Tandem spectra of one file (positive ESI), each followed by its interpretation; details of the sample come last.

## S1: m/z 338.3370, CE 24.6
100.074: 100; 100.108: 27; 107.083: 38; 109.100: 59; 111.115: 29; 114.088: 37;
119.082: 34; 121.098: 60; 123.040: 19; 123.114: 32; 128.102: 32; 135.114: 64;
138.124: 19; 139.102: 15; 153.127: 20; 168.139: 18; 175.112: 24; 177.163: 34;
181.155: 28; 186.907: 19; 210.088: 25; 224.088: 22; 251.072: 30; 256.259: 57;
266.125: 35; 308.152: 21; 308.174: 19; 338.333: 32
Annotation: Composition C22H44NO+; not identified further. This scan alone may not settle the call. Much of the strong signal is not assigned to this ion. Eluted at 14.2 min.

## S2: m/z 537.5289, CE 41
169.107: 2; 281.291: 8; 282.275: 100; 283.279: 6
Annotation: Composition C34H69N2O2+; not identified further. This scan alone may not settle the call. Much of the strong signal is not assigned to this ion. Eluted at 14.2 min.

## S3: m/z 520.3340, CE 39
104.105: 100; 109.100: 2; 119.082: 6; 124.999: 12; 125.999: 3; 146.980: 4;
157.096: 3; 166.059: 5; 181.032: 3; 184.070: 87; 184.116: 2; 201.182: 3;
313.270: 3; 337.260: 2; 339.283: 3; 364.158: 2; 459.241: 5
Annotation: C26H51NO7P+; most likely C26H50NO7P as [M+H]+. No structure assigned. Likely class: Glycerophospholipids. This scan alone may not settle the call. Estimated probability 0.87. Eluted at 14.1 min.
Assigned peaks: m/z 104.105 C5H14NO+; m/z 124.999 C2H6O4P+

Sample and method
Organism: Homo sapiens
Mass spectrometer: Agilent 6550 QTOF
Method: RPLC positive mode
Material: follicular fluid
Sample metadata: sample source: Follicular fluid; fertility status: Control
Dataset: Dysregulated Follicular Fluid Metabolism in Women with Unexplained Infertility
